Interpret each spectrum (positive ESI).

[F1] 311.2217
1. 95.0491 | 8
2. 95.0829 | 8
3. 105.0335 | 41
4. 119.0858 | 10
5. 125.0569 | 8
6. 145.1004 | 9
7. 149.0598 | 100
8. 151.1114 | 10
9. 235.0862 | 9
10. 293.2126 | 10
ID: C18H31O4+; most likely C18H30O4 as [M+H]+. No structure assigned. Confidence 0.74. Eluted at 4.9 min.
Peaks: m/z 95.0491 C6H7O+; m/z 105.0335 C7H5O+; m/z 119.0858 C9H11+; m/z 145.1004 C11H13+; m/z 149.0598 C9H9O2+; m/z 151.1114 C10H15O+; m/z 293.2126 C18H29O3+

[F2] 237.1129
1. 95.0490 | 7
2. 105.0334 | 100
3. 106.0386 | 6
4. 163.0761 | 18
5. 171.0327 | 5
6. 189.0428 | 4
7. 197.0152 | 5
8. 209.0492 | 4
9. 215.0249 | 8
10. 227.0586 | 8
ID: C13H17O4+; most likely C13H16O4 as [M+H]+. No structure assigned. A better scan would help confirm this. Confidence 0.83. Eluted at 4.8 min.
Peaks: m/z 95.0490 C6H7O+; m/z 105.0334 C7H5O+; m/z 163.0761 C10H11O2+

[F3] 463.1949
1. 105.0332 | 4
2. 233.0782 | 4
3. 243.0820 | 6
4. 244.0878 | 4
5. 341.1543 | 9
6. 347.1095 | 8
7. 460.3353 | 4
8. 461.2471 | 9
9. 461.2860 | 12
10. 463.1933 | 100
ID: Best ion formula, uncertain: C22H32NaO9+. Confidence 0.51. Eluted at 5.4 min.
Peaks: m/z 105.0332 C7H5O+; m/z 233.0782 C11H14NaO4+; m/z 341.1543 C15H26NaO7+; m/z 347.1095 C16H20NaO7+; m/z 463.1933 C22H32NaO9+ precursor

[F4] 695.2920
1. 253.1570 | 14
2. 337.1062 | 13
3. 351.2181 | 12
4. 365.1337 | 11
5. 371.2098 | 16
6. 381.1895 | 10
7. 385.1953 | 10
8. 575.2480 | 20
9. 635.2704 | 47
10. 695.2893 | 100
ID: Best ion formula, uncertain: C32H48NaO15+. Confidence 0.56. Eluted at 5.5 min.
Peaks: m/z 371.2098 C19H31O7+; m/z 385.1953 C21H30NaO5+; m/z 695.2893 C32H48NaO15+ precursor

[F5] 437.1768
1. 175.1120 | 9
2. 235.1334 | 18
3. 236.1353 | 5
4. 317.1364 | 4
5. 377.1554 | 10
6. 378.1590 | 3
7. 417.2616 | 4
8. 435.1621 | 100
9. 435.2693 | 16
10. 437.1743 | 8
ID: C20H30NaO9+; most likely C20H30O9 as [M+Na]+. No structure assigned. Eluted at 4.8 min.

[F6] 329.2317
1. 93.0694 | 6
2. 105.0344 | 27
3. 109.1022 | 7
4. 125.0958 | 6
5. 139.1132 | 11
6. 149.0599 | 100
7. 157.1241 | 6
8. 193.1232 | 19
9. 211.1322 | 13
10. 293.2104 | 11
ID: C18H33O5+; most likely C18H32O5 as [M+H]+. No structure assigned. Confidence 0.81. Eluted at 5.0 min.
Peaks: m/z 93.0694 C7H9+; m/z 105.0344 C7H5O+; m/z 109.1022 C8H13+; m/z 125.0958 C8H13O+; m/z 139.1132 C9H15O+; m/z 149.0599 C9H9O2+; m/z 157.1241 C9H17O2+; m/z 211.1322 C12H19O3+; m/z 293.2104 C18H29O3+

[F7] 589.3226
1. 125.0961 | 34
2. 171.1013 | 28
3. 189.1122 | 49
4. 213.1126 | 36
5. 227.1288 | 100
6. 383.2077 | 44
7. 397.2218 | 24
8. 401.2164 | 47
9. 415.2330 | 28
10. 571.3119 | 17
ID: Best ion formula, uncertain: C29H49O12+. Eluted at 5.6 min.
Peaks: m/z 125.0961 C8H13O+; m/z 171.1013 C9H15O3+; m/z 189.1122 C9H17O4+; m/z 213.1126 C11H17O4+; m/z 227.1288 C12H19O4+; m/z 383.2077 C20H31O7+; m/z 397.2218 C21H33O7+; m/z 401.2164 C20H33O8+; m/z 415.2330 C21H35O8+; m/z 571.3119 C29H47O11+

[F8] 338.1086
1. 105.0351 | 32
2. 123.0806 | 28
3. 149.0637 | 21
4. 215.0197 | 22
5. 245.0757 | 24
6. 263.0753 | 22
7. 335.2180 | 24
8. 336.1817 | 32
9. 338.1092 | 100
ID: Best ion formula, uncertain: C18H18NaO5+. The selected precursor is its M+1 isotope peak. Eluted at 4.8 min.

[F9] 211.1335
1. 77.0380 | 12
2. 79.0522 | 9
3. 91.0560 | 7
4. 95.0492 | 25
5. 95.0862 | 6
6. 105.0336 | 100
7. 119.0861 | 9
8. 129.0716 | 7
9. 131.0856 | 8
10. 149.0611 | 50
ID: C12H19O3+; most likely C12H18O3 as [M+H]+. No structure assigned. Confidence 0.84. Eluted at 5.0 min.
Peaks: m/z 77.0380 C6H5+; m/z 91.0560 C7H7+; m/z 95.0492 C6H7O+; m/z 95.0862 C7H11+; m/z 105.0336 C7H5O+; m/z 119.0861 C9H11+; m/z 129.0716 C10H9+; m/z 131.0856 C10H11+; m/z 149.0611 C9H9O2+

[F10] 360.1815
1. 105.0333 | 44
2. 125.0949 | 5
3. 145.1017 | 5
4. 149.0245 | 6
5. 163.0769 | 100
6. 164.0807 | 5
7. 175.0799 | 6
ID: Tentatively Di(propylene glycol) dibenzoate, CC(COCC(C)OC(=O)c1ccccc1)OC(=O)c1ccccc1 (C20H22O5, [M+NH4]+). Confidence 0.62. Eluted at 5.1 min.
Chance of each structure for C20H22O5 [M+NH4]+: Di(propylene glycol) dibenzoate, CC(COCC(C)OC(=O)c1ccccc1)OC(=O)c1ccccc1 62%; 2-(2-benzoyloxypropoxy)propyl benzoate, CC(COC(=O)c1ccccc1)OCC(C)OC(=O)c1ccccc1 14%; 2-(1-benzoyloxypropan-2-yloxy)propyl benzoate, CC(COC(=O)c1ccccc1)OC(C)COC(=O)c1ccccc1 6%; 3-(3-benzoyloxypropoxy)propyl benzoate, O=C(OCCCOCCCOC(=O)c1ccccc1)c1ccccc1 4%; something else 14%
Peaks: m/z 105.0333 C7H5O+; m/z 125.0949 C8H13O+; m/z 145.1017 C11H13+; m/z 149.0245 C8H5O3+; m/z 163.0769 C10H11O2+

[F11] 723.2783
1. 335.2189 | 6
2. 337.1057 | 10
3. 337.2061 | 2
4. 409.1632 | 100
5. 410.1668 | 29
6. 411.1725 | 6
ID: Formula candidates: C35H48O14P+, score 0.11. Eluted at 5.4 min.

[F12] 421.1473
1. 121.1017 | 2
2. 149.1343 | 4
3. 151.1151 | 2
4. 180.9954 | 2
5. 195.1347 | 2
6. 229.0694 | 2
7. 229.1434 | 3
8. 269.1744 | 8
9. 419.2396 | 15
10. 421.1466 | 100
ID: Best ion formula, uncertain: C19H26NaO9+. A better scan would help confirm this. Confidence 0.74. Eluted at 4.5 min.
Peaks: m/z 121.1017 C9H13+; m/z 149.1343 C11H17+; m/z 180.9954 C2H6NaO8+; m/z 195.1347 C10H20NaO2+

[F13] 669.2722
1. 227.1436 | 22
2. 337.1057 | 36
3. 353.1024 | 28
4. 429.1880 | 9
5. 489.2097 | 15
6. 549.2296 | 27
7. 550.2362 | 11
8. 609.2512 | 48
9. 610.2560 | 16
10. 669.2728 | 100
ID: Best ion formula, uncertain: C30H46NaO15+. Confidence 0.69. Eluted at 5.3 min.
Peaks: m/z 429.1880 C22H30NaO7+; m/z 489.2097 C24H34NaO9+; m/z 609.2512 C28H42NaO13+; m/z 669.2728 C30H46NaO15+ precursor

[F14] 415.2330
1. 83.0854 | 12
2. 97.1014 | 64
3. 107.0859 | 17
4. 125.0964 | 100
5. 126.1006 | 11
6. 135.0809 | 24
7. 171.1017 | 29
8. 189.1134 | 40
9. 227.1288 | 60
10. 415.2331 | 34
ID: Best ion formula, uncertain: C21H35O8+. Confidence 0.67. Eluted at 4.9 min.
Peaks: m/z 83.0854 C6H11+; m/z 97.1014 C7H13+; m/z 107.0859 C8H11+; m/z 125.0964 C8H13O+; m/z 135.0809 C9H11O+; m/z 171.1017 C9H15O3+; m/z 189.1134 C9H17O4+; m/z 227.1288 C12H19O4+; m/z 415.2331 C21H35O8+ precursor

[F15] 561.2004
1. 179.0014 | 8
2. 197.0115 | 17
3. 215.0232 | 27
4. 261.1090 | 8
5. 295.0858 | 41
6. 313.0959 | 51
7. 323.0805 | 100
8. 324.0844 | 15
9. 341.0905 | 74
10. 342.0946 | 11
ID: Formula candidates: C34H29N2O6+, score 0.12. Eluted at 4.6 min.

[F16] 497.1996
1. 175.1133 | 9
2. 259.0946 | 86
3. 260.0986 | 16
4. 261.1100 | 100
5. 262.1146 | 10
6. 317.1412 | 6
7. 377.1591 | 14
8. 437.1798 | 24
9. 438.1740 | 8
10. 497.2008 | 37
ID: C22H34NaO11+; most likely C22H34O11 as [M+Na]+. No structure assigned. A better scan would help confirm this. Confidence 0.91. Eluted at 4.8 min.
Peaks: m/z 175.1133 C12H15O+; m/z 317.1412 C11H25O10+; m/z 437.1798 C20H30NaO9+; m/z 497.2008 C22H34NaO11+ precursor

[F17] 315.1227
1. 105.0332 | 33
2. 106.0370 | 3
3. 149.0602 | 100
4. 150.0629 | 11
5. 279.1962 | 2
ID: Tentatively Diethylene glycol dibenzoate, O=C(OCCOCCOC(=O)c1ccccc1)c1ccccc1 (C18H18O5, [M+H]+). Confidence 0.56. Eluted at 5.1 min.
Chance of each structure for C18H18O5 [M+H]+: Diethylene glycol dibenzoate, O=C(OCCOCCOC(=O)c1ccccc1)c1ccccc1 56%; something else 44%
Peaks: m/z 105.0332 C7H5O+; m/z 149.0602 C9H9O2+

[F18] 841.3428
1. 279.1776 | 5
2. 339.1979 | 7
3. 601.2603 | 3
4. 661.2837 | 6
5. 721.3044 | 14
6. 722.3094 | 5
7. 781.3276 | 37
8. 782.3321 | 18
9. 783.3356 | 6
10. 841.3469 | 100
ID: Neutral losses: C2H4O2 to 781.3276, C6H12O6 to 661.2837. Eluted at 5.7 min.

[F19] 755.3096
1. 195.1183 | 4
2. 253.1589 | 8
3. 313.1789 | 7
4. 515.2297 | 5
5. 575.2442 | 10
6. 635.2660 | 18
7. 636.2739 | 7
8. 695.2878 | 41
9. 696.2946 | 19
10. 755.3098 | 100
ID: Best ion formula, uncertain: C34H52NaO17+. Confidence 0.67. Eluted at 5.5 min.
Peaks: m/z 195.1183 C15H15+; m/z 575.2442 C28H40NaO11+; m/z 695.2878 C32H48NaO15+; m/z 755.3098 C34H52NaO17+ precursor

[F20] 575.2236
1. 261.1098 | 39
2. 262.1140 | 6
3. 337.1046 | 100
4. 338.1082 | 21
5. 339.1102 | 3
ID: Best ion formula, uncertain: C31H36NaO9+. Confidence 0.60. Eluted at 4.6 min.

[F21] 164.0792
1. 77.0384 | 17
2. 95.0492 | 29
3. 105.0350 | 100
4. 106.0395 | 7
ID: Composition C10H11O2+; not identified further. The selected precursor is its M+1 isotope peak. Confidence 0.97. Eluted at 4.5 min.

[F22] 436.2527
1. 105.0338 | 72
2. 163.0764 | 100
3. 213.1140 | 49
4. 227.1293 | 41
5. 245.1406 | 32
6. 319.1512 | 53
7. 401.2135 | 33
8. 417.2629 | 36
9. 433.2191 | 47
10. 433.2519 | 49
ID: Best ion formula, uncertain: C20H38NO9+. Eluted at 4.7 min.
Peaks: m/z 105.0338 C7H5O+; m/z 163.0764 C10H11O2+; m/z 213.1140 C11H17O4+; m/z 227.1293 C12H19O4+; m/z 245.1406 C12H21O5+; m/z 319.1512 C18H23O5+; m/z 401.2135 C20H33O8+

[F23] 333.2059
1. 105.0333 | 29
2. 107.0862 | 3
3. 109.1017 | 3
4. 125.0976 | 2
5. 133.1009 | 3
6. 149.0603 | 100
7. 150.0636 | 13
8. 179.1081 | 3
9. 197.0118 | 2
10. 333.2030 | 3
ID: Best ion formula, uncertain: C20H29O4+. A better scan would help confirm this. Confidence 0.81. Eluted at 5.5 min.
Peaks: m/z 105.0333 C7H5O+; m/z 149.0603 C9H9O2+; m/z 333.2030 C20H29O4+ precursor

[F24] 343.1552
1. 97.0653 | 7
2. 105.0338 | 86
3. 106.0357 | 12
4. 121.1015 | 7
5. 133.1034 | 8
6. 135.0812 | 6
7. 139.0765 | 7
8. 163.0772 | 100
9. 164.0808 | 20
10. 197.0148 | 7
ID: Tentatively Di(propylene glycol) dibenzoate, CC(COCC(C)OC(=O)c1ccccc1)OC(=O)c1ccccc1 (C20H22O5, [M+H]+). Confidence 0.58. Eluted at 4.9 min.
Chance of each structure for C20H22O5 [M+H]+: Di(propylene glycol) dibenzoate, CC(COCC(C)OC(=O)c1ccccc1)OC(=O)c1ccccc1 58%; 2-(2-benzoyloxypropoxy)propyl benzoate, CC(COC(=O)c1ccccc1)OCC(C)OC(=O)c1ccccc1 11%; 3-(3-benzoyloxypropoxy)propyl benzoate, O=C(OCCCOCCCOC(=O)c1ccccc1)c1ccccc1 10%; 2-(1-benzoyloxypropan-2-yloxy)propyl benzoate, CC(COC(=O)c1ccccc1)OC(C)COC(=O)c1ccccc1 9%; something else 12%
Peaks: m/z 97.0653 C6H9O+; m/z 105.0338 C7H5O+; m/z 121.1015 C9H13+; m/z 135.0812 C9H11O+; m/z 139.0765 C8H11O2+; m/z 163.0772 C10H11O2+

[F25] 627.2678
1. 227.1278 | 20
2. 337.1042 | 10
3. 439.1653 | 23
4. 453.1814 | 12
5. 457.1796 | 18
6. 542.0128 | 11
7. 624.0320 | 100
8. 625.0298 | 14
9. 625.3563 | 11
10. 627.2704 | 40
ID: Best ion formula, uncertain: C36H39N2O8+. Another ion of the same compound would help confirm this. Much of the strong signal is not assigned to this ion. Eluted at 5.6 min.

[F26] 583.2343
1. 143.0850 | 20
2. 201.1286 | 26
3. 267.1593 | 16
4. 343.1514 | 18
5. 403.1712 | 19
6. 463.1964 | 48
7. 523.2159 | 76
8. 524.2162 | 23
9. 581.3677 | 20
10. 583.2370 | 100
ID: Best ion formula, uncertain: C26H40NaO13+. Confidence 0.58. Eluted at 5.0 min.
Peaks: m/z 201.1286 C14H17O+; m/z 343.1514 C18H24NaO5+; m/z 403.1712 C20H28NaO7+; m/z 523.2159 C24H36NaO11+; m/z 583.2370 C26H40NaO13+ precursor

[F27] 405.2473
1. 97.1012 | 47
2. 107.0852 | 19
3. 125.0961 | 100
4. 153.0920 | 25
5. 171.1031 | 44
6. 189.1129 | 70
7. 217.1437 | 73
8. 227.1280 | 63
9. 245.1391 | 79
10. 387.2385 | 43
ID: Best ion formula, uncertain: C20H37O8+. Eluted at 4.7 min.
Peaks: m/z 97.1012 C7H13+; m/z 107.0852 C8H11+; m/z 125.0961 C8H13O+; m/z 153.0920 C9H13O2+; m/z 171.1031 C9H15O3+; m/z 189.1129 C9H17O4+; m/z 217.1437 C11H21O4+; m/z 227.1280 C12H19O4+; m/z 245.1391 C12H21O5+; m/z 387.2385 C20H35O7+

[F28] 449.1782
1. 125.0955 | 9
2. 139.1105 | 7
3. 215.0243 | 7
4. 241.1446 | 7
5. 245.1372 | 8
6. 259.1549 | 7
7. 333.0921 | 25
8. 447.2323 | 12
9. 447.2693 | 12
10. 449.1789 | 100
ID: Best ion formula, uncertain: C21H30NaO9+. A better scan would help confirm this. Confidence 0.88. Eluted at 5.1 min.
Peaks: m/z 241.1446 C13H21O4+; m/z 333.0921 C15H18NaO7+; m/z 449.1789 C21H30NaO9+ precursor

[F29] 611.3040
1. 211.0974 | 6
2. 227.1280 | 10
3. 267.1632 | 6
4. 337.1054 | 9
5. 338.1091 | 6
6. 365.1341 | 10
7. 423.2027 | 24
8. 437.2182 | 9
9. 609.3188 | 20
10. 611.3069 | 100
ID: Best ion formula, uncertain: C29H48NaO12+. Eluted at 5.7 min.
Peaks: m/z 211.0974 C11H15O4+; m/z 611.3069 C29H48NaO12+ precursor

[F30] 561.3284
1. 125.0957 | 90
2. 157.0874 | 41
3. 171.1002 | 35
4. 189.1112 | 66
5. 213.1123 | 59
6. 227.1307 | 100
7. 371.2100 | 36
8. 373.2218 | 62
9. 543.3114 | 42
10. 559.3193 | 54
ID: Best ion formula, uncertain: C28H49O11+. Eluted at 5.5 min.
Peaks: m/z 125.0957 C8H13O+; m/z 157.0874 C8H13O3+; m/z 171.1002 C9H15O3+; m/z 189.1112 C9H17O4+; m/z 213.1123 C11H17O4+; m/z 227.1307 C12H19O4+; m/z 371.2100 C19H31O7+; m/z 373.2218 C19H33O7+; m/z 543.3114 C28H47O10+

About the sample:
Organism or sample type: Homo sapiens
Mass spectrometer: maXis
Preparation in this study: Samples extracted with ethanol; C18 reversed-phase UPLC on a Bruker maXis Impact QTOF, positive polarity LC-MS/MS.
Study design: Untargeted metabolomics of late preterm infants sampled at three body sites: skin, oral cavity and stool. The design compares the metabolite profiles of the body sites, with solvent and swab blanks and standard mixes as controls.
Material: skin swab
Clinical group: healthy late preterm infant
Method: C18 RP-UPLC maXis Impact positive mode
